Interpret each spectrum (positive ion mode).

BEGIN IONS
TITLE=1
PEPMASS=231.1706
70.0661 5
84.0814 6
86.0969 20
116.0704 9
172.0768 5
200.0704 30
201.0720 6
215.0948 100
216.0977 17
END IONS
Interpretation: Composition C11H23N2O3+; not identified further. A better scan would help confirm this. Much of the strong signal is not assigned to this ion. Retention time: 38 s.

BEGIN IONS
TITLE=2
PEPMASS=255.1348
84.0818 14 C5H10N+
91.0560 10
120.0801 17
133.0893 11 C9H11N+•
148.1129 100 C10H14N+
149.1168 12
158.0972 11 C11H12N+
164.1082 13 C10H14NO+
175.1230 38 C11H15N2+
176.1068 12 C11H14NO+
END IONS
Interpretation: Likely formula C12H18N2O4 ([M+H]+, ion C12H19N2O4+). (p = 0.85). Retention time: 40 s.
Ranked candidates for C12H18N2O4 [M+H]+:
pyrraline, NC(CCCCn1c(C=O)ccc1CO)C(=O)O (0.30)
other (0.70)

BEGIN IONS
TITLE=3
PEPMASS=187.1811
69.0690 7
85.0651 6 C5H9O+
86.0972 100 C5H12N+
87.1000 7
118.0663 10
127.0115 4
170.1529 10
END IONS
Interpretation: Likely formula C10H22N2O ([M+H]+, ion C10H23N2O+). A better scan would help confirm this. (p = 0.92). Retention time: 57 s.

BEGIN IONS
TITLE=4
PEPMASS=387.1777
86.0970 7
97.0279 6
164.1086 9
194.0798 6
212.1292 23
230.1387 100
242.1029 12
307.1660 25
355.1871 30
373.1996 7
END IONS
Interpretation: By mass alone: 86.0970 C5H12N+. Ranked ion formulas (unconfirmed): C17H27N2O8+ (score 0.14, explains 78%). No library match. Retention time: 63 s.

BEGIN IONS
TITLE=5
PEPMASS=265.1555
96.0447 10 C5H6NO+
103.0546 12 C8H7+
104.0592 5
120.0810 100 C8H10N+
121.0830 6
129.0700 5 C10H9+
131.0635 7
147.0624 5
149.1120 5
159.0795 5
END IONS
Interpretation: Likely Phenylalanylvaline, CC(C)C(NC(=O)C(N)Cc1ccccc1)C(=O)O or a close isomer (C14H20N2O3, [M+H]+). Likely class: Carboxylic acids and derivatives. (p = 0.75). Retention time: 81 s.
Ranked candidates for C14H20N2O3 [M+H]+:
Phenylalanylvaline, CC(C)C(NC(=O)C(N)Cc1ccccc1)C(=O)O (0.75)
other (0.25)

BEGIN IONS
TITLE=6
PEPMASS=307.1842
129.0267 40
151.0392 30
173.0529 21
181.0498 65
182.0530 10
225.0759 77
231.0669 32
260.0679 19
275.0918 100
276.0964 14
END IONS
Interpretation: No formula scored well. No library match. Retention time: 124 s.

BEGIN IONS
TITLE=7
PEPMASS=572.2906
111.0444 8 C6H7O2+
132.1015 11 C6H14NO2+
143.0697 23 C7H11O3+
185.0814 10 C9H13O4+
210.1142 8 C11H16NO3+
230.1392 31 C11H20NO4+
248.1530 10
258.1351 42 C12H20NO5+
276.1462 100 C12H22NO6+
277.1484 12
END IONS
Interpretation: Likely formula C24H45NO14 ([M+H]+, ion C24H46NO14+). (p = 0.73). Retention time: 134 s.

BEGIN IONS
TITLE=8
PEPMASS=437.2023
86.0985 8
110.0720 9 C5H8N3+
116.0720 8
195.0775 65 C9H11N2O3+
196.0795 10
223.0704 100
224.0814 12 C13H10N3O+
245.0892 9 C8H13N4O5+
322.1346 7
434.2417 8
END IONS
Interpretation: Ion formula probably C20H29N4O7+. (p = 0.58). Retention time: 143 s.

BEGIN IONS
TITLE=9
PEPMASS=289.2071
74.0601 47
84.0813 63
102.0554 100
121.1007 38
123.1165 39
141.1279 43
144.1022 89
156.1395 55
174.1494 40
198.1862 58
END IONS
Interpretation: By mass alone: 156.1395 C9H18NO+, 84.0813 C5H10N+, 74.0601 C3H8NO+. Often a marker: 84.0813 (lysine or pipecolate immonium); isomers are possible. No formula scored well. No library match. Retention time: 154 s.

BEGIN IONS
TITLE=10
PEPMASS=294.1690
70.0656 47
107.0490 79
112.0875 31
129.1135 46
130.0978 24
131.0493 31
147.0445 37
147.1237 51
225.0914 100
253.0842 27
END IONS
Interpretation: By mass alone: 147.1237 C5H15N4O+, 129.1135 C5H13N4+, 70.0656 C4H8N+. Often a marker: 70.0656 (proline immonium); isomers are possible. No formula scored well. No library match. Retention time: 154 s.

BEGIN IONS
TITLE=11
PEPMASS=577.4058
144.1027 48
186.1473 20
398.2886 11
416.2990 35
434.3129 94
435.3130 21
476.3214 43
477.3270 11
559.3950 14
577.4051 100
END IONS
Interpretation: Neutral losses: H2O to 559.3950. By mass alone: 144.1027 C7H14NO2+. No formula scored well. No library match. Retention time: 155 s.

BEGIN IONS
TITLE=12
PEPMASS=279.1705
84.0810 6 C5H10N+
86.0964 6 C5H12N+
103.0541 15 C8H7+
120.0815 100 C8H10N+
121.0256 5
121.0852 12
END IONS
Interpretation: Tentatively H-Phe-Leu-OH, CC(C)CC(NC(=O)C(N)Cc1ccccc1)C(=O)O or a related isomer (C15H22N2O3, [M+H]+). Likely class: Carboxylic acids and derivatives. A better scan would help confirm this. (p = 0.53). Retention time: 157 s.
Ranked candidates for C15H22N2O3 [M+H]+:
H-Phe-Leu-OH, CC(C)CC(NC(=O)C(N)Cc1ccccc1)C(=O)O (0.10)
Phenylalanylisoleucine, CCC(C)C(NC(=O)C(N)Cc1ccccc1)C(=O)O (0.07)
other (0.83)

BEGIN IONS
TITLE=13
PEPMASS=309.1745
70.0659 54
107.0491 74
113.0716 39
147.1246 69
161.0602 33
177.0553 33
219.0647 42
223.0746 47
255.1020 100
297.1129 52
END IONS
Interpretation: Reads as metal adduct ion. (p = 0.55). Retention time: 160 s.

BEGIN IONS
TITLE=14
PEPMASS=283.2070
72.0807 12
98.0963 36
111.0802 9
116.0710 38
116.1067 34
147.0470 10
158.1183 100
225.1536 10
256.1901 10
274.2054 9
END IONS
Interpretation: By mass alone: 72.0807 C4H10N+. No formula scored well. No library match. Retention time: 161 s.

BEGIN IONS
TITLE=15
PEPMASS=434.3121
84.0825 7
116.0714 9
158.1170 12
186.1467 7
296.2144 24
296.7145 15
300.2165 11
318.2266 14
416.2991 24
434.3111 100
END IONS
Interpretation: By mass alone: 116.0714 C5H10NO2+. No formula scored well. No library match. Retention time: 162 s.

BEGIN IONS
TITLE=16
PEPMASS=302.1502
114.0547 8 C5H8NO2+
130.0655 13 C9H8N+
132.0811 40 C9H10N+
133.0852 6
142.0668 5
144.0804 10 C10H10N+
159.0925 100 C10H11N2+
160.0952 9
170.0611 17 C11H8NO+
174.1111 4
END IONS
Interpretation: Likely trp-pro, NC(Cc1c[nH]c2ccccc12)C(=O)N1CCCC1C(=O)O or a close isomer (C16H19N3O3, [M+H]+). Likely class: Carboxylic acids and derivatives. (p = 0.84). Retention time: 164 s.
Ranked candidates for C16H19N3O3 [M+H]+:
trp-pro, NC(Cc1c[nH]c2ccccc12)C(=O)N1CCCC1C(=O)O (0.84)
other (0.16)

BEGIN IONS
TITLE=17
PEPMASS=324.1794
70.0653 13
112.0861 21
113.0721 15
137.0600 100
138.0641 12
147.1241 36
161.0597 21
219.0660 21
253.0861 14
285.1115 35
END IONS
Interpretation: By mass alone: 147.1241 C5H15N4O+, 113.0721 C5H9N2O+, 70.0653 C4H8N+. No formula scored well. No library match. Retention time: 165 s.

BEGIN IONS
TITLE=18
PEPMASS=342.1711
120.0808 15 C8H10N+
219.0793 16
222.0672 19 C15H10O2+•
237.0907 34 C16H13O2+
265.0865 100 C17H13O3+
266.0868 21
282.0890 33 C17H14O4+•
297.1115 93 C18H17O4+
298.1140 16
342.1710 42 C20H24NO4+ precursor
END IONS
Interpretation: Composition C20H24NO4+; not identified further. Likely class: Aporphines. (p = 1.00). Retention time: 170 s.
Ranked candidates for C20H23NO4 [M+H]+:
Magnoflorine, COc1cc2c3c(c1[O-])-c1c(ccc(OC)c1O)CC3[N+](C)(C)CC2 (0.30)
other (0.70)

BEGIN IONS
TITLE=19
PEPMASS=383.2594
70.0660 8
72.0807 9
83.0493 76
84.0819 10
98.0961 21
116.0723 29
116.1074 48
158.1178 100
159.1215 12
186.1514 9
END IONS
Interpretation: By mass alone: 116.1074 C6H14NO+, 98.0961 C6H12N+, 84.0819 C5H10N+, 72.0807 C4H10N+, 70.0660 C4H8N+. No formula scored well. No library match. Retention time: 171 s.

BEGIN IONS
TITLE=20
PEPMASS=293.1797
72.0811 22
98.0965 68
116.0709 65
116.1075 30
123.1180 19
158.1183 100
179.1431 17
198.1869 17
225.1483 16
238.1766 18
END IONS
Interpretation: By mass alone: 123.1180 C9H15+, 98.0965 C6H12N+, 72.0811 C4H10N+. No formula scored well. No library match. Retention time: 172 s.

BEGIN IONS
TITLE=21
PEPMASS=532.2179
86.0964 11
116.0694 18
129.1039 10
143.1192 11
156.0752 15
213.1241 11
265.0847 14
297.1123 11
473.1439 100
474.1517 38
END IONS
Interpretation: Neutral losses: C3H9N to 473.1439. By mass alone: 86.0964 C5H12N+. No formula scored well. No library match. Retention time: 172 s.

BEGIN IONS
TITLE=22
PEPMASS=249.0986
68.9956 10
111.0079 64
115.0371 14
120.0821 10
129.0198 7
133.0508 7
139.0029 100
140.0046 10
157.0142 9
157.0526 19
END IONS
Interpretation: No formula scored well. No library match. Retention time: 174 s.

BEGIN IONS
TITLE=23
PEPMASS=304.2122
72.0816 19 C4H10N+
83.0494 100 C5H7O+
86.0967 19 C5H12N+
87.0449 14 C4H7O2+
98.0982 19
116.0708 48 C5H10NO2+
116.1072 43 C6H14NO+
158.1174 84 C8H16NO2+
180.1028 13
214.0328 18
END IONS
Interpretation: Ion formula probably C15H30NO5+. (p = 0.56). Retention time: 175 s.

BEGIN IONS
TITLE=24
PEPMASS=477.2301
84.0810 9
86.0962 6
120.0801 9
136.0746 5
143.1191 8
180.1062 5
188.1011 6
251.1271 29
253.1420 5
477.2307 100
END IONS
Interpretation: By mass alone: 143.1191 C7H15N2O+, 86.0962 C5H12N+, 84.0810 C5H10N+. Often a marker: 86.0962 (leucine or isoleucine immonium), 84.0810 (lysine or pipecolate immonium); isomers are possible. No formula scored well. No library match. Retention time: 175 s.

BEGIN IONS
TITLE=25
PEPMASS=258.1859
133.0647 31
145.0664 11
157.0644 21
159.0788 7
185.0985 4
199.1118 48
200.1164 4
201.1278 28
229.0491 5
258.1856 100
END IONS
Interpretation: Neutral losses: C3H9N to 199.1118. Ranked ion formulas (unconfirmed): C17H24NO+ (score 0.77, explains 42%). Top candidate: [M+H]+ of C17H23NO. Under C17H24NO+: peaks explained: 201.1278 C14H17O+, 199.1118 C14H15O+, 157.0644 C11H9O+, 133.0647 C9H9O+. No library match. Retention time: 180 s.

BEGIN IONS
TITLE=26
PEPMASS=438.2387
155.1174 20 C8H15N2O+
172.1426 10
225.0912 10 C15H13O2+
251.0715 20 C16H11O3+
293.0806 18 C18H13O4+
350.1420 9
420.2279 10 C25H30N3O3+
421.2109 63 C25H29N2O4+
422.2169 25
438.2377 100 C25H32N3O4+ precursor
END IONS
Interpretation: [M+H]+ of C25H31N3O4, probably Lunarine, O=C1CCC23C=CC(=O)NCCCCNCCCNC(=O)C=Cc4ccc(c2c4)OC3C1. Likely class: Coumarans. (p = 0.82). Retention time: 180 s.
Ranked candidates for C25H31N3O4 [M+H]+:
Lunarine, O=C1CCC23C=CC(=O)NCCCCNCCCNC(=O)C=Cc4ccc(c2c4)OC3C1 (0.82)
O=C1CCC23C=CC(=O)NCCCNCCCCNC(=O)C=Cc4ccc(c2c4)OC3C1 (0.11)
other (0.07)

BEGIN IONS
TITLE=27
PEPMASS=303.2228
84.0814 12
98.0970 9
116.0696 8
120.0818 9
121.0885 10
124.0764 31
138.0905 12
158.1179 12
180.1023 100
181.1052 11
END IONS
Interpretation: By mass alone: 98.0970 C6H12N+, 84.0814 C5H10N+. No formula scored well. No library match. Retention time: 181 s.

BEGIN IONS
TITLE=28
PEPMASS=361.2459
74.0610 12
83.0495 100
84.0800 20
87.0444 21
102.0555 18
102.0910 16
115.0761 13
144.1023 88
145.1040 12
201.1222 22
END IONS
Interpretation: By mass alone: 115.0761 C6H11O2+, 102.0555 C4H8NO2+, 87.0444 C4H7O2+, 83.0495 C5H7O+, 74.0610 C3H8NO+. Ranked ion formulas (unconfirmed): C16H33N4O5+ (score 0.18, explains 70%). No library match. Retention time: 183 s.

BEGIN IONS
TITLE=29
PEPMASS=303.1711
120.0817 10 C8H10N+
124.0766 28 C7H10NO+
132.0812 13 C9H10N+
136.1101 10
138.0916 24 C8H12NO+
156.1401 24
180.1023 100 C10H14NO2+
188.0704 32 C11H10NO2+
243.1119 21
244.1225 13 C14H16N2O2+•
END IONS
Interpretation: Likely formula C17H22N2O3 ([M+H]+, ion C17H23N2O3+). (p = 0.73). Retention time: 183 s.

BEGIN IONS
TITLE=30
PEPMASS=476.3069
89.0596 87 C4H9O2+
103.0393 81 C4H7O3+
110.0719 28
116.0716 37
133.0859 70 C6H13O3+
134.0901 32
180.1046 40
201.1257 38
221.0817 100 C12H13O4+
474.2018 26
END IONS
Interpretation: Ion formula probably C20H46NO11+. (p = 0.59). Retention time: 185 s.

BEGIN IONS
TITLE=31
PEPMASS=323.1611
124.0761 22 C7H10NO+
136.0762 37 C8H10NO+
164.0710 100 C9H10NO2+
165.0744 9
182.0815 13 C9H12NO3+
END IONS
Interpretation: Ion formula probably C16H23N2O5+. (p = 0.51). Retention time: 186 s.

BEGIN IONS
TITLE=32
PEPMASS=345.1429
86.0986 10
136.0764 8 C8H10NO+
146.0576 5 C7H9NNaO+
164.0705 7 C9H10NO2+
204.0634 83 C9H11NNaO3+
205.0629 7
206.0427 9 C8H9NNaO4+
207.0501 26 C8H10NNaO4+•
327.1345 8
345.1431 100 C16H22N2NaO5+ precursor
END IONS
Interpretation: Ion formula probably C16H22N2NaO5+. This ion alone may not settle the call. (p = 0.89). Retention time: 187 s.

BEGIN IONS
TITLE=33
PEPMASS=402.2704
89.0596 94 C4H9O2+
103.0757 100 C5H11O2+
133.0862 70 C6H13O3+
147.1025 30 C7H15O3+
177.0567 27
177.1126 33 C8H17O4+
181.1036 18
205.0489 27
238.0408 15
250.1071 20
END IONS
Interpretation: Likely formula C17H36O9 ([M+NH4]+, ion C17H40NO9+). (p = 0.76). Retention time: 188 s.
Ranked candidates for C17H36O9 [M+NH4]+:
COCCOCCOCCOCCOCCOCCOCCOCCO (0.44)
CC(O)COCCOCCOCCOCCOCCOCCOCCO (0.04)
other (0.52)

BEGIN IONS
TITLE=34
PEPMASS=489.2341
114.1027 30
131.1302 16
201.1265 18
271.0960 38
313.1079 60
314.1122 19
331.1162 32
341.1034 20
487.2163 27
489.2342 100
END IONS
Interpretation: By mass alone: 131.1302 C5H15N4+, 114.1027 C5H12N3+. No formula scored well. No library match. Retention time: 190 s.

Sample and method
Species: Homo sapiens
Mass spectrometer: maXis
Preparation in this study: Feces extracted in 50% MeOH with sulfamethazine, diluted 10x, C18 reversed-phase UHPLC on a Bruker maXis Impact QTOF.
Treatment: no buffer
Extract: 50% methanol
Material: feces
Clinical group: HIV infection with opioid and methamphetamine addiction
Method: C18 RP-UHPLC, Bruker maXis Impact
Dataset: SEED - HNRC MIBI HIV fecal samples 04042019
